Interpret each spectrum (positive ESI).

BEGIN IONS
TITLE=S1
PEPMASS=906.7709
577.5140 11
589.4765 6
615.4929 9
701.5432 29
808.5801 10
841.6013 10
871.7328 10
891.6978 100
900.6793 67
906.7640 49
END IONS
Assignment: The ion is C55H104NO8+. This scan alone may not settle the call. Much of the strong signal is not assigned to this ion. Elutes at 532 s.

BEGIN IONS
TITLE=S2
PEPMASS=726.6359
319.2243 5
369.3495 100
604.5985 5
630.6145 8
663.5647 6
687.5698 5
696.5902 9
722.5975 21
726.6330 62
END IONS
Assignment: Tentative composition C47H84NO4+. This scan alone may not settle the call. Elutes at 514 s.
Peak assignments: 319.2243 = C20H31O3+; 369.3495 = C27H45+; 604.5985 = C40H78NO2+; 630.6145 = C42H80NO2+; 663.5647 = C45H75O3+; 696.5902 = C45H78NO4+; 726.6330 = C47H84NO4+ (precursor)

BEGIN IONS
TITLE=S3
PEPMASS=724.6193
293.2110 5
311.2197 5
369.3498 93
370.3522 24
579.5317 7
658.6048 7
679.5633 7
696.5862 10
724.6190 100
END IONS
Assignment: Tentative composition C47H82NO4+. This scan alone may not settle the call. Elutes at 527 s.
Peak assignments: 293.2110 = C18H29O3+; 311.2197 = C18H31O4+; 369.3498 = C27H45+; 579.5317 = C37H71O4+; 679.5633 = C45H75O4+; 696.5862 = C45H78NO4+; 724.6190 = C47H82NO4+ (precursor)

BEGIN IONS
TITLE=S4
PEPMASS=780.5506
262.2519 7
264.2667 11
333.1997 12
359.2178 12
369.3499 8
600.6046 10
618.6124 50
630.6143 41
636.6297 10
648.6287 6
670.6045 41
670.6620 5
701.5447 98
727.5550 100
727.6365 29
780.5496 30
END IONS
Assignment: Tentative composition C44H79NO8P+. Elutes at 522 s.

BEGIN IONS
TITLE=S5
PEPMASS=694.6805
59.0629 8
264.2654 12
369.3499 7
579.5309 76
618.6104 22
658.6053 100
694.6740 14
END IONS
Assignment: Reads as inorganic or metal-containing ion. Elutes at 527 s.

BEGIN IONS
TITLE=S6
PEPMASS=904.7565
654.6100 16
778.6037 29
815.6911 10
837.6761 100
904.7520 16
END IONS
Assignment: The ion is C55H102NO8+. Elutes at 515 s.

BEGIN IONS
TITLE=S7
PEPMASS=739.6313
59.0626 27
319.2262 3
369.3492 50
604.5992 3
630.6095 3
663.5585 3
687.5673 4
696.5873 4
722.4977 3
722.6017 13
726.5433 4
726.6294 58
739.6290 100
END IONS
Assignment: Tentative composition C47H83N2O4+. Another ion of the same compound would help confirm this. Elutes at 515 s.
Peak assignments: 319.2262 = C20H31O3+; 369.3492 = C27H45+; 604.5992 = C40H78NO2+; 696.5873 = C45H78NO4+; 722.6017 = C47H80NO4+; 726.6294 = C46H82N2O4+•; 739.6290 = C47H83N2O4+ (precursor)

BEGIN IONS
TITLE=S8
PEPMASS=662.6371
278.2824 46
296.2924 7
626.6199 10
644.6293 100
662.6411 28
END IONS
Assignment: Tentatively the lipid Cer 43:2;O2 (C43H83NO3, [M+H]+). Elutes at 520 s.
Peak assignments: 278.2824 = C19H36N+; 296.2924 = C19H38NO+; 626.6199 = C43H80NO+; 644.6293 = C43H82NO2+; 662.6411 = C43H84NO3+ (precursor)

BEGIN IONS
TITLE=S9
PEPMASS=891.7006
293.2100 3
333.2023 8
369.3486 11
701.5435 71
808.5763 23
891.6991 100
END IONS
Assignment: Tentative composition C55H96NaO7+. Elutes at 532 s.
Peak assignments: 293.2100 = C18H29O3+; 333.2023 = C18H30NaO4+; 701.5435 = C45H74NaO4+; 891.6991 = C55H96NaO7+ (precursor)

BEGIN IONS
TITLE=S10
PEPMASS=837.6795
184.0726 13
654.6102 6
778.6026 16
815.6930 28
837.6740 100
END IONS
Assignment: Tentative composition C47H95N2NaO6P+. Elutes at 515 s.
Peak assignments: 778.6026 = C44H86NNaO6P+; 837.6740 = C47H95N2NaO6P+ (precursor)

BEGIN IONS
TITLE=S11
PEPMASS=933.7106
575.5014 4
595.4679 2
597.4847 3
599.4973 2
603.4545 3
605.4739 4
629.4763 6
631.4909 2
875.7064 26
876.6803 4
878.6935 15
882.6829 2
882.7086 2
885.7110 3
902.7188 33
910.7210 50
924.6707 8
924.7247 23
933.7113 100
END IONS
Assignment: Tentative composition C57H98NaO8+. Elutes at 523 s.
Peak assignments: 603.4545 = C35H64NaO6+; 910.7210 = C57H98O8+•; 933.7113 = C57H98NaO8+ (precursor)

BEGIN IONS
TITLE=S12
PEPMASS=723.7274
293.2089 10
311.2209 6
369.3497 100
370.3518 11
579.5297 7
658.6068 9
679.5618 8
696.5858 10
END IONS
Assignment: Tentative formulas, best first: C46H95N2O3+ 0.10. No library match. Elutes at 527 s.

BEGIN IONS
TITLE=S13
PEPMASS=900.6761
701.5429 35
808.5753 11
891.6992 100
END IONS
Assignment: Tentative composition C52H96NNaO7P+. This scan alone may not settle the call. Much of the strong signal is not assigned to this ion. Elutes at 532 s.

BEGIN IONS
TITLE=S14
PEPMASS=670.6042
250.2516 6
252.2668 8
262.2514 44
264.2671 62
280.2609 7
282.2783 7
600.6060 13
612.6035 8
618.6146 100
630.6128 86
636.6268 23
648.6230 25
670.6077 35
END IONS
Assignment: Tentative composition C42H81NNaO3+. This scan alone may not settle the call. Elutes at 521 s.
Peak assignments: 250.2516 = C17H32N+; 252.2668 = C17H34N+; 282.2783 = C18H36NO+; 670.6077 = C42H81NNaO3+ (precursor)

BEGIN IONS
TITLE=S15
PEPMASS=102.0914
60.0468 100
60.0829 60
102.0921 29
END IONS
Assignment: Tentative composition C5H12NO+. Elutes at 526 s.

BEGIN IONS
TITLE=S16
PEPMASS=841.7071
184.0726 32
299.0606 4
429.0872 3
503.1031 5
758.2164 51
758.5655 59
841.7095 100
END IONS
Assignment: Tentative composition C49H98N2O6P+. Elutes at 517 s.

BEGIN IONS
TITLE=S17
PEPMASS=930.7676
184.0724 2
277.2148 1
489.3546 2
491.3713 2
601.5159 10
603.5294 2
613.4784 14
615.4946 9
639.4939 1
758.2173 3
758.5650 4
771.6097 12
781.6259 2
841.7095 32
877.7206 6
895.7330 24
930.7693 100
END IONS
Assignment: Likely formula C57H100O8 ([M+NH4]+, ion C57H104NO8+). Likely class: Glycerolipids. Elutes at 518 s.
Peak assignments: 277.2148 = C18H29O2+; 489.3546 = C30H49O5+; 491.3713 = C30H51O5+; 601.5159 = C39H69O4+; 603.5294 = C39H71O4+; 613.4784 = C39H65O5+; 615.4946 = C39H67O5+; 758.5650 = C46H78O8+•; 771.6097 = C48H83O7+; 841.7095 = C57H93O4+; 877.7206 = C57H97O6+; 895.7330 = C57H99O7+; 930.7693 = C57H104NO8+ (precursor)

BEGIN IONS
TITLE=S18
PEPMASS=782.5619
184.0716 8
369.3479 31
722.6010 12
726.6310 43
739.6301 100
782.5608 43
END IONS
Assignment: The ion is C42H82NNaO8P+. Another ion of the same compound would help confirm this. Much of the strong signal is not assigned to this ion. Elutes at 515 s.

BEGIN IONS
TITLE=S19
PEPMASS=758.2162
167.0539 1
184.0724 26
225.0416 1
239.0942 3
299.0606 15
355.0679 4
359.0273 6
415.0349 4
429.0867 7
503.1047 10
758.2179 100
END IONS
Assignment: Reads as siloxane background ion. Elutes at 516 s.

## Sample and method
Sample origin: Homo sapiens
This injection: material: plasma
Title: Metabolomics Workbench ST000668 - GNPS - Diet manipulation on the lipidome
